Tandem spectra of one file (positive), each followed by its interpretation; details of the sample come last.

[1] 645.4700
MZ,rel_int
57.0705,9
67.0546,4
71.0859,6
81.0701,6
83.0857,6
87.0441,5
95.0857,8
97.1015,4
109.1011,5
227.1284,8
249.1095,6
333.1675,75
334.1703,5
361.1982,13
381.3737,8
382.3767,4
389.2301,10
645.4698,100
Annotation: C37H66NaO7+; most likely C37H66O7 as [M+Na]+. No structure assigned. A better scan would help confirm this. Confidence 0.77. RT 404 s.
Fragment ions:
- 57.0705: C4H9+
- 67.0546: C5H7+
- 71.0859: C5H11+
- 81.0701: C6H9+
- 83.0857: C6H11+
- 87.0441: C4H7O2+
- 95.0857: C7H11+
- 97.1015: C7H13+
- 109.1011: C8H13+
- 227.1284: C12H19O4+
- 249.1095: C12H18NaO4+
- 333.1675: C17H26NaO5+
- 361.1982: C19H30NaO5+
- 381.3737: C25H49O2+
- 389.2301: C21H34NaO5+
- 645.4698: precursor

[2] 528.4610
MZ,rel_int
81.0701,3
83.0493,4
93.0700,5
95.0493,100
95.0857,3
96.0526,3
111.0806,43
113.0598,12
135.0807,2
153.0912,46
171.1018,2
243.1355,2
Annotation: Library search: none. Ranked ion formulas (unconfirmed): C31H62NO5+, score 0.88. Assuming C31H62NO5+: assigned ions: 153.0912 C9H13O2+, 113.0598 C6H9O2+, 111.0806 C7H11O+, 95.0493 C6H7O+, 93.0700 C7H9+. RT 405 s.

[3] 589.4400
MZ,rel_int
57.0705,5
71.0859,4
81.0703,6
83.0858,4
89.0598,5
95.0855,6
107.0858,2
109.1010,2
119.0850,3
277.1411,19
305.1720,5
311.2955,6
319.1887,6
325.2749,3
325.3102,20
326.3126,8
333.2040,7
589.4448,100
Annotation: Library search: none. No confident formula. Fragments with one fitting formula: 119.0850 C9H11+, 109.1010 C8H13+, 107.0858 C8H11+, 95.0855 C7H11+, 89.0598 C4H9O2+, 83.0858 C6H11+, 81.0703 C6H9+, 71.0859 C5H11+, 57.0705 C4H9+. Possible markers: 89.0598 (polyethylene glycol unit). RT 405 s.

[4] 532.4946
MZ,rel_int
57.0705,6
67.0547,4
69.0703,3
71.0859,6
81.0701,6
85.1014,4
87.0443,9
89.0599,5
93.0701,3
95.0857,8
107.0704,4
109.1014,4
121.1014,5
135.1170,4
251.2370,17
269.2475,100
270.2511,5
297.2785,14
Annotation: Ion formula probably C31H66NO5+. Another ion of the same compound would help confirm this. Confidence 0.58. RT 405 s.
Fragment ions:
- 57.0705: C4H9+
- 71.0859: C5H11+
- 81.0701: C6H9+
- 85.1014: C6H13+
- 87.0443: C4H7O2+
- 95.0857: C7H11+
- 107.0704: C4H11O3+
- 251.2370: C17H31O+
- 269.2475: C17H33O2+

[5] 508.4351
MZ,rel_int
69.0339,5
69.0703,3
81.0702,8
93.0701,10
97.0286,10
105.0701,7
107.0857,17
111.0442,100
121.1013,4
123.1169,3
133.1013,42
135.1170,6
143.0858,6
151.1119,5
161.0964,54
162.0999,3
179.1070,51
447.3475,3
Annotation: C31H58NO4+; most likely C31H54O4 as [M+NH4]+. No structure assigned. Confidence 0.84. RT 405 s.
Fragment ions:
- 69.0339: C4H5O+
- 81.0702: C6H9+
- 93.0701: C7H9+
- 97.0286: C5H5O2+
- 105.0701: C8H9+
- 107.0857: C8H11+
- 111.0442: C6H7O2+
- 135.1170: C10H15+
- 143.0858: C11H11+
- 151.1119: C10H15O+
- 161.0964: C11H13O+
- 179.1070: C11H15O2+

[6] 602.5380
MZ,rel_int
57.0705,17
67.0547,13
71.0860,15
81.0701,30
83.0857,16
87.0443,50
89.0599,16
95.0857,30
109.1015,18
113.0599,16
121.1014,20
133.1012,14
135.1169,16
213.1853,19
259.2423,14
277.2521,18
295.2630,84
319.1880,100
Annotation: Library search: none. No confident formula. Fragments with one fitting formula: 135.1169 C10H15+, 113.0599 C6H9O2+, 109.1015 C8H13+, 95.0857 C7H11+, 89.0599 C4H9O2+, 87.0443 C4H7O2+, 83.0857 C6H11+, 81.0701 C6H9+, 71.0860 C5H11+, 67.0547 C5H7+, 57.0705 C4H9+. Possible markers: 89.0599 (polyethylene glycol unit). RT 405 s.

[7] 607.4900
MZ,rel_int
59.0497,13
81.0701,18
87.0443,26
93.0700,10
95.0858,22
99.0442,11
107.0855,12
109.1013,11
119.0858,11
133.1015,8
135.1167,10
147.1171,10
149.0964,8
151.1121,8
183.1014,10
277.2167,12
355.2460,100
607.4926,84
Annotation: Ion formula probably C37H67O6+. A better scan would help confirm this. Confidence 0.53. RT 406 s.
Fragment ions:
- 59.0497: C3H7O+
- 81.0701: C6H9+
- 87.0443: C4H7O2+
- 93.0700: C7H9+
- 95.0858: C7H11+
- 99.0442: C5H7O2+
- 107.0855: C8H11+
- 109.1013: C8H13+
- 119.0858: C9H11+
- 135.1167: C10H15+
- 147.1171: C11H15+
- 149.0964: C10H13O+
- 151.1121: C10H15O+
- 183.1014: C10H15O3+
- 277.2167: C18H29O2+
- 607.4926: precursor

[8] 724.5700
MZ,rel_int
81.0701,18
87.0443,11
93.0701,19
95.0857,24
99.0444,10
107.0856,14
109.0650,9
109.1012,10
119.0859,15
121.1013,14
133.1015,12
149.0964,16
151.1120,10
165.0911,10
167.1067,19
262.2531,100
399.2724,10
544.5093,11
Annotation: Tentatively the lipid HexCer 36:3;O2 (C42H77NO8, [M+H]+). A better scan would help confirm this. Confidence 0.51. RT 406 s.
Fragment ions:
- 81.0701: C6H9+
- 87.0443: C4H7O2+
- 93.0701: C7H9+
- 95.0857: C7H11+
- 99.0444: C5H7O2+
- 107.0856: C8H11+
- 109.0650: C7H9O+
- 109.1012: C8H13+
- 119.0859: C9H11+
- 149.0964: C10H13O+
- 151.1120: C10H15O+
- 165.0911: C10H13O2+
- 167.1067: C10H15O2+
- 262.2531: C18H32N+
- 544.5093: C36H66NO2+

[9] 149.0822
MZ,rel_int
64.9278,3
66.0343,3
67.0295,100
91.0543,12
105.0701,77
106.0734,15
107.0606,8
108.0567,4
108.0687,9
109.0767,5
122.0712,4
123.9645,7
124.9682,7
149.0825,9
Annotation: The ion is C7H9N4+. RT 407 s.

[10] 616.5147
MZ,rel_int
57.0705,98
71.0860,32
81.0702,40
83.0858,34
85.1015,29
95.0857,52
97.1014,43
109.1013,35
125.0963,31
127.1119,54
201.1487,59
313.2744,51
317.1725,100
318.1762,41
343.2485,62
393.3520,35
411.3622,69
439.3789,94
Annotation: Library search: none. No confident formula. Fragments with one fitting formula: 127.1119 C8H15O+, 109.1013 C8H13+, 97.1014 C7H13+, 95.0857 C7H11+, 85.1015 C6H13+, 83.0858 C6H11+, 81.0702 C6H9+, 71.0860 C5H11+, 57.0705 C4H9+. RT 407 s.

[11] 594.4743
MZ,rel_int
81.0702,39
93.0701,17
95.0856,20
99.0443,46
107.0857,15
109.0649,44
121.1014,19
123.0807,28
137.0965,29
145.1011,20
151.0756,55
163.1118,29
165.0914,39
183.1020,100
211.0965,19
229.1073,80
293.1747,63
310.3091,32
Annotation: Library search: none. Ranked ion formulas (unconfirmed): C35H64NO6+, score 0.63. If right, neutral C35H60O6, [M+NH4]+. Assuming C35H64NO6+: peaks explained: 293.1747 C17H25O4+, 229.1073 C11H17O5+, 211.0965 C11H15O4+, 183.1020 C10H15O3+, 165.0914 C10H13O2+, 163.1118 C11H15O+, 151.0756 C9H11O2+, 145.1011 C11H13+, 137.0965 C9H13O+, 109.0649 C7H9O+, 107.0857 C8H11+, 99.0443 C5H7O2+, 95.0856 C7H11+, 93.0701 C7H9+, 81.0702 C6H9+. RT 407 s.

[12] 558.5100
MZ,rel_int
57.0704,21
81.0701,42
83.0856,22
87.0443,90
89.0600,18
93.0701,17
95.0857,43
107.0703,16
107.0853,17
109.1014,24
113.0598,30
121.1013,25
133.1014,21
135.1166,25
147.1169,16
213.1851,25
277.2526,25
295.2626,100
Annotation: Ion formula probably C33H68NO5+. Confidence 0.56. RT 408 s.
Fragment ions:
- 57.0704: C4H9+
- 81.0701: C6H9+
- 83.0856: C6H11+
- 87.0443: C4H7O2+
- 93.0701: C7H9+
- 95.0857: C7H11+
- 107.0703: C4H11O3+
- 107.0853: C8H11+
- 109.1014: C8H13+
- 113.0598: C6H9O2+
- 135.1166: C10H15+
- 147.1169: C11H15+
- 213.1851: C13H25O2+
- 277.2526: C19H33O+
- 295.2626: C19H35O2+

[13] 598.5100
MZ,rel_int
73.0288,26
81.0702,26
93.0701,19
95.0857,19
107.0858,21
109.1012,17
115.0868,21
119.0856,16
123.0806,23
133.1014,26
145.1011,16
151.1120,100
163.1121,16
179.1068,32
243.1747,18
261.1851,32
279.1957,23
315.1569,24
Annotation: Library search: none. No confident formula. Fragments with one fitting formula: 163.1121 C11H15O+, 151.1120 C10H15O+, 145.1011 C11H13+, 119.0856 C9H11+, 115.0868 C5H11N2O+, 109.1012 C8H13+, 107.0858 C8H11+, 95.0857 C7H11+, 93.0701 C7H9+, 81.0702 C6H9+, 73.0288 C3H5O2+. RT 408 s.

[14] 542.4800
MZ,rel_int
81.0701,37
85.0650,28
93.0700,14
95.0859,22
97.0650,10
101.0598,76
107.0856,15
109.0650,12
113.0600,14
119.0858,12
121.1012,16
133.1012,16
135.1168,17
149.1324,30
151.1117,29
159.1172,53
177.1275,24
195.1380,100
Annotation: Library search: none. Ranked ion formulas (unconfirmed): C32H64NO5+, score 0.59. If right, neutral C32H60O5, [M+NH4]+. Assuming C32H64NO5+: peaks explained: 195.1380 C12H19O2+, 177.1275 C12H17O+, 159.1172 C12H15+, 151.1117 C10H15O+, 149.1324 C11H17+, 135.1168 C10H15+, 119.0858 C9H11+, 113.0600 C6H9O2+, 109.0650 C7H9O+, 107.0856 C8H11+, 101.0598 C5H9O2+, 97.0650 C6H9O+, 95.0859 C7H11+, 93.0700 C7H9+, 85.0650 C5H9O+, 81.0701 C6H9+. RT 409 s.

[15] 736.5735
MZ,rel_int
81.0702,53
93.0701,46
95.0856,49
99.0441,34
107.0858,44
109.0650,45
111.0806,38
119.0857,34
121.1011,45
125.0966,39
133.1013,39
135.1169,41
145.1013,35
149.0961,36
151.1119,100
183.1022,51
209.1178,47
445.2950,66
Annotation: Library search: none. Ranked ion formulas (unconfirmed): C43H78NO8+, score 0.82. If right, neutral C43H77NO8, [M+H]+. Assuming C43H78NO8+: fragments: 209.1178 C12H17O3+, 183.1022 C10H15O3+, 151.1119 C10H15O+, 149.0961 C10H13O+, 145.1013 C11H13+, 135.1169 C10H15+, 119.0857 C9H11+, 111.0806 C7H11O+, 109.0650 C7H9O+, 107.0858 C8H11+, 99.0441 C5H7O2+, 95.0856 C7H11+, 93.0701 C7H9+, 81.0702 C6H9+. RT 409 s.

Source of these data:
Organism or sample type: Homo sapiens
Mass spectrometer: Q Exactive
Sample metadata: clinical group: healthy; method: C18 positive ESI, Q Exactive; extract: ethanol-water (9:1); material: oral cavity
Dataset: Amerindians UrbanizationGradient
